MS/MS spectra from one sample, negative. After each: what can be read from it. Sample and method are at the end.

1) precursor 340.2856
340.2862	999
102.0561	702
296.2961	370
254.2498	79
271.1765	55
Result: [M-H]- of C20H39NO3; a weak lead is GABA-C16:0, CCCCCCCCCCCCCCCC(=O)NCCCC(=O)O or something close to it. (p = 0.68). CE 27.5.
Chance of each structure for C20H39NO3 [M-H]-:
  GABA-C16:0, CCCCCCCCCCCCCCCC(=O)NCCCC(=O)O: 0.68
  not listed: 0.32
Peak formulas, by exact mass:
  340.2862 = C20H38NO3- precursor
  296.2961 = C19H38NO- (loss of CO2)
  254.2498 = C16H32NO- (loss of C4H6O2)
  102.0561 = C4H8NO2-

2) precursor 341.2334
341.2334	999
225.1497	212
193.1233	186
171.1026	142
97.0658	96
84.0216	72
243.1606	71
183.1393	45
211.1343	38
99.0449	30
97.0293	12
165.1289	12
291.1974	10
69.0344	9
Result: A weak lead: FA 18:2;O3 methyl ester, C19H34O5, [M-H]-. (p = 0.57). CE 27.5.
Peak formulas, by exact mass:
  341.2334 = C19H33O5- precursor
  291.1974 = C18H27O3- (loss of CH6O2)
  243.1606 = C13H23O4- (loss of C6H10O)
  225.1497 = C13H21O3- (loss of C6H12O2)
  211.1343 = C12H19O3- (loss of C7H14O2)
  193.1233 = C12H17O2- (loss of C7H16O3)
  183.1393 = C11H19O2- (loss of C8H14O3)
  171.1026 = C9H15O3- (loss of C10H18O2)
  165.1289 = C11H17O- (loss of C8H16O4)
  99.0449 = C5H7O2-
  97.0658 = C6H9O-
  97.0293 = C5H5O2-
  69.0344 = C4H5O-

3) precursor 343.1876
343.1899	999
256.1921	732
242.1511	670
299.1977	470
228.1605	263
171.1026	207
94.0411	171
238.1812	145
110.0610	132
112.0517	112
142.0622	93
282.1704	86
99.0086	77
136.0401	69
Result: Mass differences fit CO2 to 299.1977. Low-mass fragments fit 142.0622 C5H8N3O2-, 112.0517 C4H6N3O-, 110.0610 C6H8NO-, 99.0086 C4H3O3-, 94.0411 C4H4N3-. CE 27.5.

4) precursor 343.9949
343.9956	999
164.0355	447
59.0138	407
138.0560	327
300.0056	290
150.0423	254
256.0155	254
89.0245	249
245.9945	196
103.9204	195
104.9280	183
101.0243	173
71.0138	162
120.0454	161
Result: Candidate ion formulas, none certain: C8H12NO10P2- (score 0.10, explains 84%). Mass differences fit CO2 to 300.0056. Low-mass fragments fit 138.0560 C7H8NO2-, 101.0243 C4H5O3-, 89.0245 C3H5O3-, 71.0138 C3H3O2-, 59.0138 C2H3O2-. Commonly read as 89.0245 (lactate), though other structures fit. CE 27.5.

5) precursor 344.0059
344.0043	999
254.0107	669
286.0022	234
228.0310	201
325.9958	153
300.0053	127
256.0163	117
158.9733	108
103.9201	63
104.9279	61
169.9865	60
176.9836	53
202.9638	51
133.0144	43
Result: Ion formula probably C16H10NO4S2-. (p = 0.51). CE 27.5.
Peak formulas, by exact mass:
  344.0043 = C16H10NO4S2- precursor
  254.0107 = C14H8NS2- (loss of C2H2O4)
  176.9836 = C9H5S2- (loss of C7H5NO4)

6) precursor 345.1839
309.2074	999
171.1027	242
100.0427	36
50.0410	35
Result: Likely formula C18H30O4 ([M+Cl]-, ion C18H30ClO4-). (p = 0.78). CE 27.5.
Peak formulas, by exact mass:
  309.2074 = C18H29O4- (loss of HCl)
  171.1027 = C9H15O3- (loss of C9H15ClO)

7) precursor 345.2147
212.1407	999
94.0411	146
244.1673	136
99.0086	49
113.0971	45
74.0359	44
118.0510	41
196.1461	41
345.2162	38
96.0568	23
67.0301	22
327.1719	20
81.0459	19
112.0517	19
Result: Candidate ion formulas, none certain: C15H29N4O5- (score 0.32, explains 86%). Low-mass fragments fit 94.0411 C4H4N3-. CE 27.5.

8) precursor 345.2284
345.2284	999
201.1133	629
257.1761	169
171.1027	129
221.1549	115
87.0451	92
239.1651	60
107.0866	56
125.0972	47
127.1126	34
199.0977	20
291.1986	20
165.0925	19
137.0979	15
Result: A weak lead: FA 18:1;O4, C18H34O6, [M-H]-. (p = 0.61). CE 27.5.
Peak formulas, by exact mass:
  345.2284 = C18H33O6- precursor
  257.1761 = C14H25O4- (loss of C4H8O2)
  239.1651 = C14H23O3- (loss of C4H10O3)
  201.1133 = C10H17O4- (loss of C8H16O2)
  171.1027 = C9H15O3- (loss of C9H18O3)
  127.1126 = C8H15O-
  125.0972 = C8H13O-
  107.0866 = C8H11-
  87.0451 = C4H7O2-

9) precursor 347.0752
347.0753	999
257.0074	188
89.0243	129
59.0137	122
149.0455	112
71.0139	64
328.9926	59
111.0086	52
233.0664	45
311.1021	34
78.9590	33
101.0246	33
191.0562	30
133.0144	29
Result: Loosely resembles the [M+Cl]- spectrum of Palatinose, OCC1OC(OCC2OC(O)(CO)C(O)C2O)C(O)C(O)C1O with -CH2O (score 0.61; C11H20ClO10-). Candidate ion formulas, none certain: C10H20O11P- (score 0.75, explains 78%). If right, neutral C10H21O11P, [M-H]-. If C10H20O11P-: peaks explained: 257.0074 C6H10O9P-, 233.0664 C9H13O7-, 191.0562 C7H11O6-, 149.0455 C5H9O5-, 133.0144 C4H5O5-, 111.0086 C5H3O3-, 101.0246 C4H5O3-, 89.0243 C3H5O3-, 78.9590 O3P-, 71.0139 C3H3O2-, 59.0137 C2H3O2-. CE 27.5.

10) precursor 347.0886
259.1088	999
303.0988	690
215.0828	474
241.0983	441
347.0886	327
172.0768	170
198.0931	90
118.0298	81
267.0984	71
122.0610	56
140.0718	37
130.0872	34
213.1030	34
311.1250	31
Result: Likely formula C16H16N2O7 ([M-H]-, ion C16H15N2O7-). (p = 0.72). CE 27.5.
Chance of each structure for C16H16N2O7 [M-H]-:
  CCOc1ccc(-c2c(C(=O)O)c(N)[nH]c(=O)c2C(=O)O)cc1CO: 0.04
  COc1cc(-c2c(C(=O)O)c(N)[nH]c(=O)c2C(=O)O)c(OC)cc1C: 0.04
  CCOc1c(OC)cccc1-c1c(C(=O)O)c(N)[nH]c(=O)c1C(=O)O: 0.04
  CCOc1ccc(-c2c(C(=O)O)c(N)[nH]c(=O)c2C(=O)O)cc1OC: 0.04
  not listed: 0.84
Peak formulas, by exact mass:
  347.0886 = C16H15N2O7- precursor
  303.0988 = C15H15N2O5- (loss of CO2)
  259.1088 = C14H15N2O3- (loss of C2O4)
  241.0983 = C14H13N2O2- (loss of C2H2O5)
  215.0828 = C12H11N2O2- (loss of C4H4O5)
  198.0931 = C13H12NO- (loss of C3H3NO6)
  172.0768 = C11H10NO- (loss of C5H5NO6)
  122.0610 = C7H8NO-
  118.0298 = C7H4NO-

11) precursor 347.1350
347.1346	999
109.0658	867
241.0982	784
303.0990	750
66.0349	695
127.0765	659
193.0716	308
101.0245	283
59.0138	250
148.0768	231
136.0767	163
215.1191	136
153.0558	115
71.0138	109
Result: Low-mass fragments fit 153.0558 C8H9O3-, 136.0767 C8H10NO-, 127.0765 C7H11O2-, 109.0658 C7H9O-, 101.0245 C4H5O3-, 71.0138 C3H3O2-, 66.0349 C4H4N-, 59.0138 C2H3O2-. CE 27.5.

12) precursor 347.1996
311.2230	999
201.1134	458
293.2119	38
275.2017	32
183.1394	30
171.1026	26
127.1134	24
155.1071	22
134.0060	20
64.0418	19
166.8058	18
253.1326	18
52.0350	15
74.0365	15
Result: Likely formula C18H32O4 ([M+Cl]-, ion C18H32ClO4-). (p = 0.85). CE 27.5.
Peak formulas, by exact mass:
  311.2230 = C18H31O4- (loss of HCl)
  201.1134 = C10H17O4- (loss of C8H15Cl)

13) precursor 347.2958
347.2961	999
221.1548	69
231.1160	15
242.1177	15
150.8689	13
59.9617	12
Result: Likely formula C23H40O2 ([M-H]-, ion C23H39O2-). (p = 0.72). CE 27.5.
Chance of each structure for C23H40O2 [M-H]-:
  CC(C)(C)CCCCCc1cc(O)c(O)c(CCCCC(C)(C)C)c1: 0.07
  CC(C)(C)CCCCCc1cc(CCCCC(C)(C)C)cc(O)c1O: 0.03
  not listed: 0.90
Peak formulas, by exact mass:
  347.2961 = C23H39O2- precursor
  221.1548 = C14H21O2- (loss of C9H18)

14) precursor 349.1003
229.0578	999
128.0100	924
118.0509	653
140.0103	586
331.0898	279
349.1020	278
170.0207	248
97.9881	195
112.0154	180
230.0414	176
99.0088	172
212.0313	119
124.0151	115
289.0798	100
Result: Candidate ion formulas, none certain: C11H17N4O9- (score 0.77, explains 86%). If right, neutral C11H18N4O9, [M-H]-. If C11H17N4O9-: fragments: 331.0898 C11H15N4O8-, 289.0798 C9H13N4O7-, 230.0414 C7H8N3O6-, 212.0313 C7H6N3O5-, 170.0207 C5H4N3O4-, 140.0103 C4H2N3O3-, 128.0100 C3H2N3O3-, 124.0151 C4H2N3O2-, 118.0509 C4H8NO3-, 112.0154 C3H2N3O2-, 99.0088 C4H3O3-, 97.9881 C3NO3-. Mass differences fit H2O to 331.0898. CE 27.5.

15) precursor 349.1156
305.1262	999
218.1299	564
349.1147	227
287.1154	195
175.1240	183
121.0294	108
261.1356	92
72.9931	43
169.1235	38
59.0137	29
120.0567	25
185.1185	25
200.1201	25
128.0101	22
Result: Candidate ion formulas, none certain: C15H17N4O6- (score 0.70, explains 100%). If right, neutral C15H18N4O6, [M-H]-. If C15H17N4O6-: fragments: 305.1262 C14H17N4O4-, 287.1154 C14H15N4O3-, 261.1356 C13H17N4O2-, 218.1299 C12H16N3O-, 175.1240 C11H15N2-, 121.0294 C7H5O2-, 72.9931 C2HO3-. Mass differences fit CO2 to 305.1262. CE 27.5.

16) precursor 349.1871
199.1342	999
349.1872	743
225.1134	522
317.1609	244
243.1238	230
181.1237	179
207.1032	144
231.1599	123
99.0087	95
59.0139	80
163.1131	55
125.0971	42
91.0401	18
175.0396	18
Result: Candidate ion formulas, none certain: C16H29O8- (score 0.87, explains 71%). If C16H29O8-: fragments: 317.1609 C15H25O7-, 243.1238 C12H19O5-, 231.1599 C12H23O4-, 199.1342 C11H19O3-, 181.1237 C11H17O2-, 163.1131 C11H15O-, 125.0971 C8H13O-, 99.0087 C4H3O3-, 59.0139 C2H3O2-. Mass differences fit CH4O to 317.1609. CE 27.5.

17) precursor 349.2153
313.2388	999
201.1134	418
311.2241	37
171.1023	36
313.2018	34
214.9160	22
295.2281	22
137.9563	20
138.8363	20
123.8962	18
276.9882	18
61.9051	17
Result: A weak lead: FA 18:1;O2, C18H34O4, [M+Cl]-. (p = 0.63). CE 27.5.
Peak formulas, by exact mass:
  313.2388 = C18H33O4- (loss of HCl)
  201.1134 = C10H17O4- (loss of C8H17Cl)

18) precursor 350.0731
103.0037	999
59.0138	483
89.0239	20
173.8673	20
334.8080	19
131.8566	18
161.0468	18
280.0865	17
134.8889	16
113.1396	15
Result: Candidate ion formulas, none certain: C12H16NO11- (score 0.78, explains 61%). If right, neutral C12H17NO11, [M-H]-. If C12H16NO11-: assigned ions: 103.0037 C3H3O4-, 59.0138 C2H3O2-. CE 27.5.

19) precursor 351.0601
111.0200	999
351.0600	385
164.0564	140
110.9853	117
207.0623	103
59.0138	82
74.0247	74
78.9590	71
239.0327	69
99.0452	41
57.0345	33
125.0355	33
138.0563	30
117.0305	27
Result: Ion formula probably C11H16N2O9P-. (p = 0.63). CE 27.5.
Peak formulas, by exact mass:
  351.0600 = C11H16N2O9P- precursor
  239.0327 = C7H12O7P- (loss of C4H4N2O2)
  207.0623 = C6H11N2O6- (loss of C5H5O3P)
  164.0564 = C5H10NO5- (loss of C6H6NO4P)
  111.0200 = C4H3N2O2-
  110.9853 = CH4O4P-
  99.0452 = C5H7O2-
  78.9590 = O3P-
  74.0247 = C2H4NO2-
  59.0138 = C2H3O2-

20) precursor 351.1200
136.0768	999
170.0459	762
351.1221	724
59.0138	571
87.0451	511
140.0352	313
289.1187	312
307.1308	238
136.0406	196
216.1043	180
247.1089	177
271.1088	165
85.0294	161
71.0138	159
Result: Candidate ion formulas, none certain: C16H19N2O7- (score 0.79, explains 90%). If right, neutral C16H20N2O7, [M-H]-. If C16H19N2O7-: fragment formulas: 307.1308 C15H19N2O5-, 271.1088 C15H15N2O3-, 247.1089 C13H15N2O3-, 216.1043 C13H14NO2-, 170.0459 C7H8NO4-, 140.0352 C6H6NO3-, 136.0768 C8H10NO-, 136.0406 C7H6NO2-, 87.0451 C4H7O2-, 85.0294 C4H5O2-, 71.0138 C3H3O2-, 59.0138 C2H3O2-. Mass differences fit CO2 to 307.1308. CE 27.5.

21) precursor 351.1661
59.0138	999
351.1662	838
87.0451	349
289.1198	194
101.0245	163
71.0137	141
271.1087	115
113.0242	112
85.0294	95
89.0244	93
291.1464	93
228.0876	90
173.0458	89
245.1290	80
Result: Ion formula probably C15H27O9-. (p = 0.60). CE 27.5.
Chance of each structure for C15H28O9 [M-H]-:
  CC(C)C1CC(OC2OC(CO)C(O)C(O)C2O)C(O)C(CO)O1: 0.15
  CC(C)C1OC(C)C(OC2OC(CO)C(O)C(O)C2O)C(O)C1O: 0.11
  CC1C(OC2C(CO)OC(O)C(O)C2O)OC(CO)C(C)(C)C1O: 0.10
  not listed: 0.64
Peak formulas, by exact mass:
  351.1662 = C15H27O9- precursor
  291.1464 = C13H23O7- (loss of C2H4O2)
  173.0458 = C7H9O5- (loss of C8H18O4)
  113.0242 = C5H5O3-
  101.0245 = C4H5O3-
  89.0244 = C3H5O3-
  87.0451 = C4H7O2-
  85.0294 = C4H5O2-
  71.0137 = C3H3O2-
  59.0138 = C2H3O2-

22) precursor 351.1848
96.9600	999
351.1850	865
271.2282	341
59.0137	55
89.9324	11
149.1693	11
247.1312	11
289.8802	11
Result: Likely formula C16H32O6S ([M-H]-, ion C16H31O6S-). (p = 0.85). CE 27.5.
Peak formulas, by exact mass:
  351.1850 = C16H31O6S- precursor
  271.2282 = C16H31O3- (loss of SO3)
  96.9600 = HO4S-
  59.0137 = C2H3O2-

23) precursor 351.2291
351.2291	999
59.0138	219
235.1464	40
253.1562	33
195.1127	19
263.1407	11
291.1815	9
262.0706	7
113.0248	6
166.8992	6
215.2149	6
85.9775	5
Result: Ion formula probably C19H31N2O4-. (p = 0.83). CE 27.5.
Peak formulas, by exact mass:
  351.2291 = C19H31N2O4- precursor
  263.1407 = C14H19N2O3- (loss of C5H12O)
  253.1562 = C13H21N2O3- (loss of C6H10O)
  235.1464 = C13H19N2O2- (loss of C6H12O2)
  59.0138 = C2H3O2-

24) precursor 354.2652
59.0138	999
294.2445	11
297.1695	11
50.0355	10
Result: Likely formula C20H37NO4 ([M-H]-, ion C20H36NO4-). (p = 0.76). CE 27.5.
Peak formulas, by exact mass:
  59.0138 = C2H3O2-

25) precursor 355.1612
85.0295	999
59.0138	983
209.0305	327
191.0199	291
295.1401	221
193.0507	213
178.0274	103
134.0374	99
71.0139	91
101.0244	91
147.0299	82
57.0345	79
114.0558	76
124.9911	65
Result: Ion formula probably C14H27O10-. (p = 0.89). CE 27.5.
Peak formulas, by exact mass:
  295.1401 = C12H23O8- (loss of C2H4O2)
  209.0305 = C6H9O8- (loss of C8H18O2)
  193.0507 = C10H9O4- (loss of C4H18O6)
  191.0199 = C6H7O7- (loss of C8H20O3)
  178.0274 = C9H6O4-•
  147.0299 = C5H7O5-
  101.0244 = C4H5O3-
  85.0295 = C4H5O2-
  71.0139 = C3H3O2-
  59.0138 = C2H3O2-
  57.0345 = C3H5O-

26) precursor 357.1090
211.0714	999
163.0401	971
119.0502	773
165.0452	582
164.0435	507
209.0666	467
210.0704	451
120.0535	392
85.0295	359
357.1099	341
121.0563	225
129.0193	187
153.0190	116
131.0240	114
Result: Ion formula probably C18H17N2O6-. (p = 0.58). CE 27.5.
Peak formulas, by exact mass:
  357.1099 = C18H17N2O6- precursor
  163.0401 = C9H7O3- (loss of C9H10N2O3)
  153.0190 = C7H5O4-
  129.0193 = C5H5O4-
  119.0502 = C8H7O-
  85.0295 = C4H5O2-

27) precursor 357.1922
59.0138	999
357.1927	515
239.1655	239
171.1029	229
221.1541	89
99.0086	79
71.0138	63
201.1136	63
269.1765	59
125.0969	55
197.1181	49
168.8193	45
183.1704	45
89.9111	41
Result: Ion formula probably C18H29O7-. (p = 0.87). CE 27.5.
Peak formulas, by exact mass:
  357.1927 = C18H29O7- precursor
  269.1765 = C15H25O4- (loss of C3H4O3)
  239.1655 = C14H23O3- (loss of C4H6O4)
  221.1541 = C14H21O2- (loss of C4H8O5)
  201.1136 = C10H17O4- (loss of C8H12O3)
  197.1181 = C11H17O3- (loss of C7H12O4)
  171.1029 = C9H15O3- (loss of C9H14O4)
  125.0969 = C8H13O-
  99.0086 = C4H3O3-
  71.0138 = C3H3O2-
  59.0138 = C2H3O2-

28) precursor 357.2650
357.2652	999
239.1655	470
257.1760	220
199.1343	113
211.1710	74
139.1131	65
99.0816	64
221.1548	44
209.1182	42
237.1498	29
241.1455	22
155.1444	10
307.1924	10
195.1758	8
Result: Likely formula C20H38O5 ([M-H]-, ion C20H37O5-). Class: Fatty Acyls. (p = 0.96). CE 27.5.
Peak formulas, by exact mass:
  357.2652 = C20H37O5- precursor
  257.1760 = C14H25O4- (loss of C6H12O)
  241.1455 = C13H21O4- (loss of C7H16O)
  239.1655 = C14H23O3- (loss of C6H14O2)
  211.1710 = C13H23O2- (loss of C7H14O3)
  199.1343 = C11H19O3- (loss of C9H18O2)
  139.1131 = C9H15O-
  99.0816 = C6H11O-

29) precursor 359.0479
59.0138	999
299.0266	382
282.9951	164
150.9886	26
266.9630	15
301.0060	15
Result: Candidate ion formulas, none certain: C10H15O14- (score 0.21, explains 95%). Mass differences fit C2H4O2 to 299.0266. Low-mass fragments fit 59.0138 C2H3O2-. CE 27.5.

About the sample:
Species named by the depositors: Astragalus membranaceus
Acquired on: Q Exactive
Title: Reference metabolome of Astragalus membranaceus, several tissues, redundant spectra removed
